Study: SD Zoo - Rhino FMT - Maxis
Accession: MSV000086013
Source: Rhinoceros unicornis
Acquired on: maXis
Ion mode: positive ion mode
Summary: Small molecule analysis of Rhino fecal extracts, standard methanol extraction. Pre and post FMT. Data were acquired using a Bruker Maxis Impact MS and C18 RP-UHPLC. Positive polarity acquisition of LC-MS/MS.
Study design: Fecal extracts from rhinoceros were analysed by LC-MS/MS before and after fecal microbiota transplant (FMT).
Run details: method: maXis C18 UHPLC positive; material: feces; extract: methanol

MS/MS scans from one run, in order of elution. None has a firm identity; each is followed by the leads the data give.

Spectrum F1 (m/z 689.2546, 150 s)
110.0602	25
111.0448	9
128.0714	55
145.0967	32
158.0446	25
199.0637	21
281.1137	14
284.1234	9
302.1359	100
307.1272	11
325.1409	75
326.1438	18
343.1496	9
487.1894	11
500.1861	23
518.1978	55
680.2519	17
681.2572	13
By mass alone: 145.0967 C6H13N2O2+, 128.0714 C6H10NO2+, 111.0448 C6H7O2+.

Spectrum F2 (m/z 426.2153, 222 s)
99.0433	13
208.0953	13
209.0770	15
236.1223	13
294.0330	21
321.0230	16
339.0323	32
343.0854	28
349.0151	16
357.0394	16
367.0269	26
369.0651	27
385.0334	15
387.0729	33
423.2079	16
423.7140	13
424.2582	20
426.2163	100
Unassigned.

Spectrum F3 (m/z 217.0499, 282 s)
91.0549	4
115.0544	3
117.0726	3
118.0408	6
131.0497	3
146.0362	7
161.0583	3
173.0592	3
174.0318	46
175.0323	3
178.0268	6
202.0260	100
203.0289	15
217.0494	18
[M+H]+ of C12H8O4; probably Bergapten, COc1c2ccoc2cc2oc(=O)ccc12 or a near isomer. Class: Coumarins and derivatives. Estimated probability 0.74.
Fragment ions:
  m/z 174.0318 C10H6O3+•
  m/z 202.0260 C11H6O4+•
  m/z 217.0494 C12H9O4+ (precursor)
Possible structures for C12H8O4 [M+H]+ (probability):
  Bergapten, COc1c2ccoc2cc2oc(=O)ccc12, p=46%
  methoxsalen, COc1c2occc2cc2ccc(=O)oc12, p=6%
  4-methoxyfuro[2,3-f]chromen-7-one, COc1cc2oc(=O)ccc2c2occc12, p=6%
  none of these, p=42%

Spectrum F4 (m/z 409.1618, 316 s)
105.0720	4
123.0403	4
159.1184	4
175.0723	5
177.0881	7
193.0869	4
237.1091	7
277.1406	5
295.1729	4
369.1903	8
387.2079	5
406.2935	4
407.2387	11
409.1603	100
Best ion formula, uncertain: C22H26NaO6+. This scan alone may not settle the call.

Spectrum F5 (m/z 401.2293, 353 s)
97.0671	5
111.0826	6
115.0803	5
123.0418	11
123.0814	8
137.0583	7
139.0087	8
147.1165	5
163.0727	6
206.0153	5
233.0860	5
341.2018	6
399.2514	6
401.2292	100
Best ion formula, uncertain: C22H34NaO5+.

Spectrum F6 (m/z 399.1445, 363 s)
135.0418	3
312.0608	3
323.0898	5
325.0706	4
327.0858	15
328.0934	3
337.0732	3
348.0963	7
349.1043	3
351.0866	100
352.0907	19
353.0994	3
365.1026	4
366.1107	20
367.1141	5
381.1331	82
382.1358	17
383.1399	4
Ranked ion formulas (unconfirmed): C17H28KO8+, score 0.12. Losses from the precursor: H2O to 381.1331.

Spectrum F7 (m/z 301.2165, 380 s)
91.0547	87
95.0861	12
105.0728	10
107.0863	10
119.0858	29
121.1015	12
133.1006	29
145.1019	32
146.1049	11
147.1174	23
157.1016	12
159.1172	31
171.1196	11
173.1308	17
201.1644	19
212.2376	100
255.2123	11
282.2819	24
Composition C20H29O2+; not identified further. Estimated probability 1.00.
Fragment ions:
  m/z 91.0547 C7H7+
  m/z 95.0861 C7H11+
  m/z 107.0863 C8H11+
  m/z 119.0858 C9H11+
  m/z 121.1015 C9H13+
  m/z 133.1006 C10H13+
  m/z 145.1019 C11H13+
  m/z 147.1174 C11H15+
  m/z 157.1016 C12H13+
  m/z 159.1172 C12H15+
  m/z 201.1644 C15H21+
  m/z 255.2123 C19H27+
